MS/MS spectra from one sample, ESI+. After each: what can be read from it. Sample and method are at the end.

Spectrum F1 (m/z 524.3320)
> 15 % | 70.0655 [C4H8N+],86.0965 [C5H12N+],124.0758 [C7H10NO+],142.0863 [C7H12NO2+],152.1070 [C9H14NO+],168.1020 [C9H14NO2+],191.1430 [C13H19O+],220.1336 [C13H18NO2+],276.1957 [C17H26NO2+],446.3018 [C25H40N3O4+ (loss of C2H6O3)]
Result: Tentative composition C27H46N3O7+. It comes off at 3.0 min.

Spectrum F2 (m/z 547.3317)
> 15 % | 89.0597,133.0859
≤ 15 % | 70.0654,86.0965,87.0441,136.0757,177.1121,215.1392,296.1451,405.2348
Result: Low-mass fragments fit 136.0757 C8H10NO+, 133.0859 C6H13O3+, 89.0597 C4H9O2+, 87.0441 C4H7O2+, 86.0965 C5H12N+, 70.0654 C4H8N+. Commonly read as 133.0859 (polyethylene glycol unit), 89.0597 (polyethylene glycol unit), though other structures fit. It comes off at 3.0 min.

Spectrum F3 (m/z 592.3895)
> 15 % | 70.0654,86.0965,89.0597 [C4H9O2+],133.0859 [C6H13O3+],177.1122 [C8H17O4+]
≤ 15 % | 72.0810,84.0809,87.0441 [C4H7O2+],129.1024,547.3309 [C24H51O13+ (loss of C2H7N)]
Result: C26H58NO13+; most likely C26H54O13 as [M+NH4]+. No structure assigned. Class: Organooxygen compounds. It comes off at 3.0 min.
Ranked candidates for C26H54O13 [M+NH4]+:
- CCOCCOCCOCCOCCOCCOCCOCCOCCOCCOCCOCCOCCO 0.16
- OCCOCCOCCOCCOCCOCCCCOCCOCCOCCOCCOCCOCCO 0.09
- not listed 0.75

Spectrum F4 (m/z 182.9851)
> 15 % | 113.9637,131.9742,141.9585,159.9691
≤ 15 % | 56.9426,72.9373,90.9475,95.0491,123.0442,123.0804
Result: Reads as inorganic or metal-containing ion. It comes off at 3.0 min.

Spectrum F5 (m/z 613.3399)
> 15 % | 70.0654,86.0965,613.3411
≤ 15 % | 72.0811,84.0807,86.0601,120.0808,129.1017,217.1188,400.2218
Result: Low-mass fragments fit 120.0808 C8H10N+, 86.0965 C5H12N+, 86.0601 C4H8NO+, 84.0807 C5H10N+, 72.0811 C4H10N+, 70.0654 C4H8N+. Commonly read as 86.0965 (leucine or isoleucine immonium), 84.0807 (lysine or pipecolate immonium), 70.0654 (proline immonium), though other structures fit. It comes off at 3.1 min.

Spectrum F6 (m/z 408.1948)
> 15 % | 84.0808 [C5H10N+],120.0807 [C8H10N+],146.0964 [C10H12N+],156.0114 [C6H6NO2S+],199.0535,217.1462 [C14H19NO+•],257.0952 [C11H17N2O3S+ (loss of C9H13NO)],408.1951 [C20H30N3O4S+ (precursor)]
≤ 15 % | 108.0443 [C6H6NO+],164.1069 [C10H14NO+]
Result: [M+H]+ of C20H29N3O4S; a weak lead is CC(C)(O)CN(CC(O)C(N)Cc1ccccc1)S(=O)(=O)c1ccc(N)cc1 or something close to it. Class: Benzene and substituted derivatives. It comes off at 3.1 min.
Ranked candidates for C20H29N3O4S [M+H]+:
- CC(C)(O)CN(CC(O)C(N)Cc1ccccc1)S(=O)(=O)c1ccc(N)cc1 0.23
- CC(CO)CN(CC(O)C(N)Cc1ccccc1)S(=O)(=O)c1ccc(N)cc1 (in silico) 0.08
- not listed 0.69

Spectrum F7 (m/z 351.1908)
> 15 % | 70.0654 [C4H8N+],84.0808 [C5H10N+],86.0965 [C5H12N+],138.0914 [C8H12NO+],164.0706 [C9H10NO2+ (loss of C9H17NO3)],182.0809 [C9H12NO3+ (loss of C9H15NO2)],196.0965 [C10H14NO3+ (loss of C8H13NO2)],214.1074 [C10H16NO4+ (loss of C8H11NO)],307.1645 [C16H23N2O4+ (loss of C2H4O)],351.1903 [C18H27N2O5+ (precursor)]
Result: Tentative composition C18H27N2O5+. A better scan would help confirm this. It comes off at 3.1 min.

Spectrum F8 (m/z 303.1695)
> 15 % | 124.0757 [C7H10NO+ (loss of C10H13NO2)],150.0549 [C8H8NO2+ (loss of C9H15NO)],180.1019 [C10H14NO2+ (loss of C7H9NO)]
≤ 15 % | 138.0914,181.1053,303.1693 [C17H23N2O3+ (precursor)]
Result: Tentative composition C17H23N2O3+. It comes off at 3.1 min.

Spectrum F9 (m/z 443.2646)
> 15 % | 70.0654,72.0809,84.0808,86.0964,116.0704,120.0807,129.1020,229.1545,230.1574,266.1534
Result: Low-mass fragments fit 120.0807 C8H10N+, 116.0704 C5H10NO2+, 86.0964 C5H12N+, 84.0808 C5H10N+, 72.0809 C4H10N+, 70.0654 C4H8N+. Commonly read as 120.0807 (phenylalanine immonium), 86.0964 (leucine or isoleucine immonium), 84.0808 (lysine or pipecolate immonium), though other structures fit. Candidate ion formulas, none certain: C24H35N4O4+ 0.21. It comes off at 3.1 min.

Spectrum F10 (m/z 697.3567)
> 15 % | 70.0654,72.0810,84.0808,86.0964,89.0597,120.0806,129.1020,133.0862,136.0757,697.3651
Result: Low-mass fragments fit 136.0757 C8H10NO+, 133.0862 C6H13O3+, 120.0806 C8H10N+, 89.0597 C4H9O2+, 86.0964 C5H12N+, 84.0808 C5H10N+, 72.0810 C4H10N+, 70.0654 C4H8N+. Commonly read as 136.0757 (tyrosine immonium), 133.0862 (polyethylene glycol unit), 120.0806 (phenylalanine immonium), though other structures fit. It comes off at 3.1 min.

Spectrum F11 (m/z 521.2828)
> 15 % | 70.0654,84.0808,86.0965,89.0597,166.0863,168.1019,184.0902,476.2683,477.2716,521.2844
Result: Low-mass fragments fit 89.0597 C4H9O2+, 86.0965 C5H12N+, 84.0808 C5H10N+, 70.0654 C4H8N+. Commonly read as 89.0597 (polyethylene glycol unit), 86.0965 (leucine or isoleucine immonium), 84.0808 (lysine or pipecolate immonium), though other structures fit. It comes off at 3.1 min.

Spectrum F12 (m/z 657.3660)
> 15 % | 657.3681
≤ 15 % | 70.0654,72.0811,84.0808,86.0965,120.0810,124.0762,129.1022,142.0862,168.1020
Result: Low-mass fragments fit 142.0862 C7H12NO2+, 129.1022 C6H13N2O+, 124.0762 C7H10NO+, 120.0810 C8H10N+, 86.0965 C5H12N+, 84.0808 C5H10N+, 72.0811 C4H10N+, 70.0654 C4H8N+. Commonly read as 120.0810 (phenylalanine immonium), 86.0965 (leucine or isoleucine immonium), 84.0808 (lysine or pipecolate immonium), though other structures fit. It comes off at 3.2 min.

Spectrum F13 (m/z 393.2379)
> 15 % | 69.0338 [C4H5O+],86.0965 [C5H12N+],113.0597 [C6H9O2+],149.0233 [C8H5O3+],150.0267,281.1855 [C15H25N2O3+ (loss of C6H8O2)],393.2386 [C21H33N2O5+ (precursor)]
≤ 15 % | 84.0809 [C5H10N+],237.1958 [C14H25N2O+ (loss of C7H8O4)],263.1751 [C15H23N2O2+ (loss of C6H10O3)]
Result: Tentatively CC(C)CNCC(O)C(Cc1ccccc1)NC(=O)OC1COC2OCCC12 (C21H32N2O5, [M+H]+). Class: Benzene and substituted derivatives. It comes off at 3.2 min.
Ranked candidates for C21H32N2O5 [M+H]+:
- CC(C)CNCC(O)C(Cc1ccccc1)NC(=O)OC1COC2OCCC12 0.53
- not listed 0.47

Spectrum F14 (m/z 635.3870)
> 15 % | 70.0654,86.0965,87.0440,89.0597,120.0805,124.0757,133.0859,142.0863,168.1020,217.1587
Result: Low-mass fragments fit 142.0863 C7H12NO2+, 133.0859 C6H13O3+, 124.0757 C7H10NO+, 120.0805 C8H10N+, 89.0597 C4H9O2+, 87.0440 C4H7O2+, 86.0965 C5H12N+, 70.0654 C4H8N+. Commonly read as 133.0859 (polyethylene glycol unit), 120.0805 (phenylalanine immonium), 89.0597 (polyethylene glycol unit), though other structures fit. It comes off at 3.2 min.

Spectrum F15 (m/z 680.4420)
> 15 % | 70.0654,72.0810,84.0810,86.0601,86.0965,89.0597 [C4H9O2+],112.0755,133.0859 [C6H13O3+],142.0863,168.1021 [C9H14NO2+]
Result: Tentative composition C30H66NO15+. Class: Organooxygen compounds. A better scan would help confirm this. It comes off at 3.2 min.

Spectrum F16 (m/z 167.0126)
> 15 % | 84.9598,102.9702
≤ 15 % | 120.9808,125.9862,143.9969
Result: Reads as inorganic or metal-containing ion. It comes off at 3.2 min.

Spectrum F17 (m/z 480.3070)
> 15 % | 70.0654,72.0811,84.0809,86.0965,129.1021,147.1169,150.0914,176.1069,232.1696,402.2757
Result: Candidate ion formulas, none certain: C25H42N3O6+ 0.77. The first would be C25H41N3O6 as [M+H]+. Under C25H42N3O6+: fragment formulas: 402.2757 C23H36N3O3+, 232.1696 C15H22NO+, 176.1069 C11H14NO+, 150.0914 C9H12NO+, 147.1169 C11H15+, 129.1021 C6H13N2O+, 86.0965 C5H12N+, 84.0809 C5H10N+, 72.0811 C4H10N+, 70.0654 C4H8N+. It comes off at 3.2 min.

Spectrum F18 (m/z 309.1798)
> 15 % | 70.0654 [C4H8N+],84.0808 [C5H10N+],86.0601 [C4H8NO+],86.0965 [C5H12N+],96.0444 [C5H6NO+],301.1538,309.1815 [C16H25N2O4+ (precursor)]
≤ 15 % | 112.0756 [C6H10NO+ (loss of C10H15NO3)],130.0866 [C6H12NO2+ (loss of C10H13NO2)],132.1023 [C6H14NO2+ (loss of C10H11NO2)]
Result: Tentative composition C16H25N2O4+. Class: Carboxylic acids and derivatives. It comes off at 3.2 min.

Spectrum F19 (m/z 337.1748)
> 15 % | 70.0654 [C4H8N+],84.0809 [C5H10N+],86.0965 [C5H12N+],124.0758 [C7H10NO+],148.0757 [C9H10NO+ (loss of C8H15NO4)],164.0708 [C9H10NO2+ (loss of C8H15NO3)],166.0863 [C9H12NO2+ (loss of C8H13NO3)],168.0476,182.0811 [C9H12NO3+ (loss of C8H13NO2)],273.1595 [C16H21N2O2+ (loss of CH2O2 + H2O)]
Result: C17H25N2O5+; most likely C17H24N2O5 as [M+H]+. No structure assigned. A better scan would help confirm this. It comes off at 3.2 min.

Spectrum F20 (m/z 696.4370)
> 15 % | 87.0441 [C4H7O2+],89.0597 [C4H9O2+ (*CCOCCO)],133.0859 [C6H13O3+ (*CCOCCOCCO)]
≤ 15 % | 73.0650,131.0703 [C6H11O3+],175.0966,177.1121 [C8H17O4+ (*CCOCCOCCOCCO)]
Result: [M+NH4]+ of C30H62O16, probably HO-PEG15-OH, OCCOCCOCCOCCOCCOCCOCCOCCOCCOCCOCCOCCOCCOCCOCCO. It comes off at 3.2 min.
Ranked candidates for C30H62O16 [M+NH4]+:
- HO-PEG15-OH, OCCOCCOCCOCCOCCOCCOCCOCCOCCOCCOCCOCCOCCOCCOCCO 0.89
- not listed 0.11

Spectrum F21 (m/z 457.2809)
> 15 % | 72.0810 [C4H10N+],107.0491 [C7H7O+],120.0808 [C8H10N+],266.1537 [C18H20NO+ (loss of C7H17N3O3)],284.1639 [C18H22NO2+ (loss of C7H15N3O2)],301.1904 [C18H25N2O2+ (loss of C7H12N2O2)],400.2596 [C23H34N3O3+ (loss of C2H3NO)]
≤ 15 % | 129.1021 [C6H13N2O+],382.2488 [C23H32N3O2+ (loss of C2H5NO2)],457.2835 [C25H37N4O4+ (precursor)]
Result: C25H37N4O4+; most likely C25H36N4O4 as [M+H]+. No structure assigned. It comes off at 3.2 min.

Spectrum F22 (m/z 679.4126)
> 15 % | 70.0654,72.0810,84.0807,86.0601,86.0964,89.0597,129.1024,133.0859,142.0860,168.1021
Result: Low-mass fragments fit 133.0859 C6H13O3+, 129.1024 C6H13N2O+, 89.0597 C4H9O2+, 86.0964 C5H12N+, 86.0601 C4H8NO+, 84.0807 C5H10N+, 72.0810 C4H10N+, 70.0654 C4H8N+. Commonly read as 133.0859 (polyethylene glycol unit), 89.0597 (polyethylene glycol unit), 86.0964 (leucine or isoleucine immonium), though other structures fit. It comes off at 3.2 min.

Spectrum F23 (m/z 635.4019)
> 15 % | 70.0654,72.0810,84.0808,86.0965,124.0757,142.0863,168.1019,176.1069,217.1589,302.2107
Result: Low-mass fragments fit 142.0863 C7H12NO2+, 124.0757 C7H10NO+, 86.0965 C5H12N+, 84.0808 C5H10N+, 72.0810 C4H10N+, 70.0654 C4H8N+. Commonly read as 86.0965 (leucine or isoleucine immonium), 84.0808 (lysine or pipecolate immonium), 70.0654 (proline immonium), though other structures fit. Candidate ion formulas, none certain: C33H55N4O8+ 0.28. It comes off at 3.3 min.

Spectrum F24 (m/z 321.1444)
> 15 % | 70.0655 [C4H8N+],84.0809 [C5H10N+],86.0965 [C5H12N+],124.0759 [C7H10NO+ (loss of C9H11NO4)],180.0478,180.1020 [C10H14NO2+ (loss of C6H7NO3)],198.0582,258.1106,285.1230 [C16H17N2O3+ (loss of 2 H2O)],303.1341 [C16H19N2O4+ (loss of H2O)]
Result: Tentative composition C16H21N2O5+. A better scan would help confirm this. It comes off at 3.3 min.

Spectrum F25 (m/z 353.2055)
> 15 % | 70.0654 [C4H8N+],72.0810 [C4H10N+],84.0808 [C5H10N+],86.0965 [C5H12N+],89.0597,126.0913 [C7H12NO+],134.0965 [C9H12N+],196.0968 [C10H14NO3+ (loss of C8H15NO2)]
≤ 15 % | 124.0756 [C7H10NO+],154.1223 [C9H16NO+ (loss of C9H13NO4)]
Result: Tentative composition C18H29N2O5+. A better scan would help confirm this. It comes off at 3.3 min.

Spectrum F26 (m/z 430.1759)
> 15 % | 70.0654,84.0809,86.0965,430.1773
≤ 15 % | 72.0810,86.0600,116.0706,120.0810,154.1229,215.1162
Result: Candidate ion formulas, none certain: C25H24N3O4+ 0.86. The first would be C25H23N3O4 as [M+H]+. Under C25H24N3O4+: fragments: 154.1229 C9H16NO+, 120.0810 C8H10N+, 116.0706 C5H10NO2+, 86.0965 C5H12N+, 86.0600 C4H8NO+, 84.0809 C5H10N+, 72.0810 C4H10N+, 70.0654 C4H8N+. It comes off at 3.3 min.

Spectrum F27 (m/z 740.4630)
> 15 % | 87.0441 [C4H7O2+],89.0597 [C4H9O2+ (*CCOCCO)],133.0859 [C6H13O3+ (*CCOCCOCCO)]
≤ 15 % | 73.0650,90.0630,131.0703 [C6H11O3+],175.0964,177.1121 [C8H17O4+ (*CCOCCOCCOCCO)]
Result: [M+NH4]+ of C32H66O17, probably HO-PEG16-OH, OCCOCCOCCOCCOCCOCCOCCOCCOCCOCCOCCOCCOCCOCCOCCOCCO. Class: Organooxygen compounds. It comes off at 3.3 min.
Ranked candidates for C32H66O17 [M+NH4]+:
- HO-PEG16-OH, OCCOCCOCCOCCOCCOCCOCCOCCOCCOCCOCCOCCOCCOCCOCCOCCO 0.84
- not listed 0.16

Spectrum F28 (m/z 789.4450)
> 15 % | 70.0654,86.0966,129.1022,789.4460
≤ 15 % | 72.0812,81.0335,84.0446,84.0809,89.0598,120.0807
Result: Low-mass fragments fit 129.1022 C6H13N2O+, 120.0807 C8H10N+, 89.0598 C4H9O2+, 86.0966 C5H12N+, 84.0809 C5H10N+, 84.0446 C4H6NO+, 81.0335 C5H5O+, 72.0812 C4H10N+, 70.0654 C4H8N+. Commonly read as 120.0807 (phenylalanine immonium), 89.0598 (polyethylene glycol unit), 86.0966 (leucine or isoleucine immonium), though other structures fit. It comes off at 3.4 min.

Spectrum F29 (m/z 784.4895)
> 15 % | 87.0441 [C4H7O2+],89.0597 [C4H9O2+ (*CCOCCO)],133.0859 [C6H13O3+ (*CCOCCOCCO)]
≤ 15 % | 73.0650,107.0703,117.0909,131.0703 [C6H11O3+],175.0964,177.1121 [C8H17O4+ (*CCOCCOCCOCCO)],447.3467
Result: [M+NH4]+ of C34H70O18, probably HO-PEG17-OH, OCCOCCOCCOCCOCCOCCOCCOCCOCCOCCOCCOCCOCCOCCOCCOCCOCCO. Class: Organooxygen compounds. It comes off at 3.4 min.
Ranked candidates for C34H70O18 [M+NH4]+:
- HO-PEG17-OH, OCCOCCOCCOCCOCCOCCOCCOCCOCCOCCOCCOCCOCCOCCOCCOCCOCCO 0.87
- not listed 0.13

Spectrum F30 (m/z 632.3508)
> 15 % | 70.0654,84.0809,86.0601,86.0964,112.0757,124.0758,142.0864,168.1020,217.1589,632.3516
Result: Low-mass fragments fit 142.0864 C7H12NO2+, 124.0758 C7H10NO+, 112.0757 C6H10NO+, 86.0964 C5H12N+, 86.0601 C4H8NO+, 84.0809 C5H10N+, 70.0654 C4H8N+. Commonly read as 86.0964 (leucine or isoleucine immonium), 84.0809 (lysine or pipecolate immonium), 70.0654 (proline immonium), though other structures fit. It comes off at 3.4 min.

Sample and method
Organism: Homo sapiens
Acquired on: Q Exactive
Preparation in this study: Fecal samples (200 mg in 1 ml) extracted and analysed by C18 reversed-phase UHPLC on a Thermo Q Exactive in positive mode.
This injection: material: stool; treatment: stored in buffer; method: C18 RP UHPLC positive, Q Exactive
Dataset: Neurogerm Core buffer-stored samples.
Tags: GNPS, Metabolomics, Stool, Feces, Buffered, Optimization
